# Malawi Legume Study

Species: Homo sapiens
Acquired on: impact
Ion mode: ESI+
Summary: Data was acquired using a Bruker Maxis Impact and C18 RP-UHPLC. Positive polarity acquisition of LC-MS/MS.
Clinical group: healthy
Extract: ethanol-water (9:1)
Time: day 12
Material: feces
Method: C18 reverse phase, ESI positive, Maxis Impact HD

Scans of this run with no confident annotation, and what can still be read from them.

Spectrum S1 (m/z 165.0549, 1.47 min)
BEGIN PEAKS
84.9634: 0.092
113.9648: 0.051
123.0431: 1.000 = C7H7O2+ (C2H2O lost)
124.0494: 0.056
124.0881: 0.143
125.0865: 0.053
137.0587: 0.189 = C8H9O2+ (CO lost)
138.0641: 0.045
144.0006: 0.043
165.0541: 0.150 = C9H9O3+ precursor
END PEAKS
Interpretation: Tentative composition C9H9O3+. This scan alone may not settle the call. Confidence 0.84.

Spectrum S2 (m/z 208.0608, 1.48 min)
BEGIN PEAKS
105.0298: 0.024
144.0457: 0.027
150.0780: 0.034
162.0552: 1.000 = C9H8NO2+ (CH2O2 lost)
163.0586: 0.139
175.0391: 0.025
190.0502: 0.245 = C10H8NO3+ (H2O lost)
196.0390: 0.073
197.0110: 0.055
208.0626: 0.085 = C10H10NO4+ precursor
END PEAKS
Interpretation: C10H10NO4+; most likely C10H9NO4 as [M+H]+. No structure assigned. This scan alone may not settle the call. Confidence 0.88.

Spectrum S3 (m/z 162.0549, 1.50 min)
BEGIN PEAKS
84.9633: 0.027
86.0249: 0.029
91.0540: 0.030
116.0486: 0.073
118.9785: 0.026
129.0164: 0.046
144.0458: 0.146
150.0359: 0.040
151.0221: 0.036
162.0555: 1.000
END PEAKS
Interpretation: Ion formula C9H8NO2+; adduct and structure open. May be an in-source fragment.

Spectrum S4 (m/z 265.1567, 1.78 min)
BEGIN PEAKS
99.0499: 0.066
120.0804: 0.134 = C8H10N+
145.0294: 0.184 = C9H5O2+
166.0693: 0.066
172.9005: 0.063
177.0546: 1.000 = C10H9O3+ (C4H12N2 lost)
178.0629: 0.111
199.2332: 0.063
211.1336: 0.084 = C12H19O3+ (C2H2N2 lost)
262.0996: 0.068
END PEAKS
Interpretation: [M+H]+ of C14H20N2O3; a weak lead is Feruloylputrescine, COc1cc(C=CC(=O)NCCCCN)ccc1O or something close to it. This scan alone may not settle the call. Confidence 0.64.
Structure candidates for C14H20N2O3 [M+H]+, most likely first: Feruloylputrescine, COc1cc(C=CC(=O)NCCCCN)ccc1O: 0.36 | COc1ccc(C=CC(=O)NCCCCN)cc1O: 0.04 | other: 0.60

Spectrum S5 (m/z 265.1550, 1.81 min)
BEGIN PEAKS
89.1072: 0.088 = C4H13N2+
117.0373: 0.059
145.0279: 0.231 = C9H5O2+
149.0627: 0.025
177.0550: 1.000 = C10H9O3+ (C4H12N2 lost)
178.0566: 0.078
206.9786: 0.029
214.9471: 0.025
248.1278: 0.088 = C14H18NO3+ (NH3 lost)
265.1561: 0.629 = C14H21N2O3+ precursor
END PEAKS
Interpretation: Likely Feruloylputrescine, COc1cc(C=CC(=O)NCCCCN)ccc1O or a close isomer (C14H20N2O3, [M+H]+). This scan alone may not settle the call. Confidence 0.71.
Structure candidates for C14H20N2O3 [M+H]+, most likely first: Feruloylputrescine, COc1cc(C=CC(=O)NCCCCN)ccc1O: 0.42 | COc1ccc(C=CC(=O)NCCCCN)cc1O: 0.17 | other: 0.41

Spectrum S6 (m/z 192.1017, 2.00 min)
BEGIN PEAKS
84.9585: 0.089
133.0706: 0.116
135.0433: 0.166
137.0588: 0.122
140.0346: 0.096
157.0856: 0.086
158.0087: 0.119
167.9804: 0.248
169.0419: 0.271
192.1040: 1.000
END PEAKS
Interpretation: No confident formula. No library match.

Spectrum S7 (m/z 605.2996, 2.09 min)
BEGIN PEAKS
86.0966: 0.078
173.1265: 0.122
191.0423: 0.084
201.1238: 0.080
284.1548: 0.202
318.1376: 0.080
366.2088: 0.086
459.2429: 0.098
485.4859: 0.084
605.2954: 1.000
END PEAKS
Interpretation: Neutral losses: C6H10O4 to 459.2429. By mass alone: 86.0966 C5H12N+. Commonly read as 86.0966 (leucine or isoleucine immonium), though other structures fit. No confident formula. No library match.

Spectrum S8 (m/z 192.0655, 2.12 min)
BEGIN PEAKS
128.0494: 0.083 = C9H6N+ (CH2O2 + H2O lost)
132.0450: 0.049 = C8H6NO+ from *C1C(O)=Nc2ccccc21
135.0499: 0.011
146.0603: 1.000 = C9H8NO+ (CH2O2 lost)
147.0634: 0.106
167.0342: 0.015
167.9795: 0.014
174.0551: 0.415 = C10H8NO2+ (H2O lost)
175.0539: 0.018
192.0664: 0.200 = C10H10NO3+ precursor
END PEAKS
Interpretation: Likely (2-oxo-2,3-dihydro-1H-indol-3-yl)acetic acid, O=C(O)CC1C(O)=Nc2ccccc21 (C10H9NO3, [M+H]+). Class: Indoles and derivatives. Confidence 0.78.
Structure candidates for C10H9NO3 [M+H]+, most likely first: (2-oxo-2,3-dihydro-1H-indol-3-yl)acetic acid, O=C(O)CC1C(O)=Nc2ccccc21: 0.78 | 4-hydroxy-1,2-dihydroquinoline-2-carboxylic acid, O=C(O)C1C=C(O)c2ccccc2N1: 0.03 | other: 0.19

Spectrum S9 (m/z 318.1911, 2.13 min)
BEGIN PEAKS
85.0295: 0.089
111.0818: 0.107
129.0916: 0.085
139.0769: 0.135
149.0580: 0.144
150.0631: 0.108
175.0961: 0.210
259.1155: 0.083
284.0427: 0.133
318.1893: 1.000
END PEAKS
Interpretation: Ion formula C15H28NO6+; adduct and structure open. This scan alone may not settle the call.

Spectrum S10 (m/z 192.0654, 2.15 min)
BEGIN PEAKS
127.0437: 0.012
128.0502: 0.040 = C9H6N+ (CH2O2 + H2O lost)
132.0440: 0.041 = C8H6NO+ from *C1C(O)=Nc2ccccc21
146.0604: 1.000 = C9H8NO+ (CH2O2 lost)
147.0262: 0.010
147.0644: 0.115
167.9769: 0.012
174.0551: 0.335 = C10H8NO2+ (H2O lost)
175.0547: 0.033
192.0673: 0.179 = C10H10NO3+ precursor
END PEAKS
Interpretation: Likely (2-oxo-2,3-dihydro-1H-indol-3-yl)acetic acid, O=C(O)CC1C(O)=Nc2ccccc21 (C10H9NO3, [M+H]+). Class: Indoles and derivatives. Confidence 0.78.
Structure candidates for C10H9NO3 [M+H]+, most likely first: (2-oxo-2,3-dihydro-1H-indol-3-yl)acetic acid, O=C(O)CC1C(O)=Nc2ccccc21: 0.78 | 4-hydroxy-1,2-dihydroquinoline-2-carboxylic acid, O=C(O)C1C=C(O)c2ccccc2N1: 0.03 | other: 0.19

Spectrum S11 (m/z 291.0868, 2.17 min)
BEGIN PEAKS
123.0455: 0.441
124.0501: 0.088
139.0385: 1.000 = C7H7O3+
140.0443: 0.107
147.0454: 0.091 = C9H7O2+
161.0593: 0.057 = C10H9O2+
165.0529: 0.071
169.0869: 0.082
207.0658: 0.105 = C11H11O4+ (C4H4O2 lost)
291.0856: 0.290 = C15H15O6+ precursor
END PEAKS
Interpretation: [M+H]+ of C15H14O6; a weak lead is epicatechin, Oc1cc(O)c2c(c1)OC(c1ccc(O)c(O)c1)C(O)C2 or something close to it. This scan alone may not settle the call. Confidence 0.63.
Structure candidates for C15H14O6 [M+H]+, most likely first: epicatechin, Oc1cc(O)c2c(c1)OC(c1ccc(O)c(O)c1)C(O)C2: 0.32 | 3`,4,4`,5,7-Pentahydroxyflavan, Oc1cc(O)c2c(c1)OC(c1ccc(O)c(O)c1)CC2O: 0.03 | other: 0.65

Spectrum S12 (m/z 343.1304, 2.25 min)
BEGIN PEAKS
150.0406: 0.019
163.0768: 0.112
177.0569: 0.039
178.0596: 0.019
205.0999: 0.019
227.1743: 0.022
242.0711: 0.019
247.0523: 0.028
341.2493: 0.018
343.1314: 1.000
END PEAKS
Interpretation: Tentative composition C18H19N2O5+. This scan alone may not settle the call.

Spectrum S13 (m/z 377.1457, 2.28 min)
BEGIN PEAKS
75.0454: 0.049 = C3H7O2+
150.0623: 0.041
172.0870: 0.037 = C10H10N3+
198.0659: 0.070 = C11H8N3O+
243.0881: 0.300
317.0514: 0.034
323.0604: 0.037
339.2195: 0.037
360.1430: 0.033
377.1478: 1.000 = C17H21N4O6+ precursor
END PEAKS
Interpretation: [M+H]+ of C17H20N4O6; best candidate, uncertain: Riboflavin, Cc1cc2nc3c(=O)[nH]c(=O)nc-3n(CC(O)C(O)C(O)CO)c2cc1C. Class: Pteridines and derivatives. Confidence 0.56.
Structure candidates for C17H20N4O6 [M+H]+, most likely first: Riboflavin, Cc1cc2nc3c(=O)[nH]c(=O)nc-3n(CC(O)C(O)C(O)CO)c2cc1C: 0.56 | Cc1ccc2c(nc3c(=O)[nH]c(=O)nc-3n2CC(O)C(O)C(O)CO)c1C: 0.09 | other: 0.35

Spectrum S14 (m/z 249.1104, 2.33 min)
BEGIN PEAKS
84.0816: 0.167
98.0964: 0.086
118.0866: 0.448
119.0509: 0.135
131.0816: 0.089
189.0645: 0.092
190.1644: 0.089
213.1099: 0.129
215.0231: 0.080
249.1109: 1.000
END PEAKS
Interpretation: By mass alone: 118.0866 C5H12NO2+, 98.0964 C6H12N+, 84.0816 C5H10N+. Commonly read as 84.0816 (lysine or pipecolate immonium), though other structures fit. No confident formula. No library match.

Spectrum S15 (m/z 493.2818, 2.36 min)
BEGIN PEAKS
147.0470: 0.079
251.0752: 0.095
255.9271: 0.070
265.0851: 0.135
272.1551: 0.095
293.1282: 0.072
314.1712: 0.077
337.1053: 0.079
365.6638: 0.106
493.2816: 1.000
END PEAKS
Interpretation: Tentative composition C28H37N4O4+. This scan alone may not settle the call.
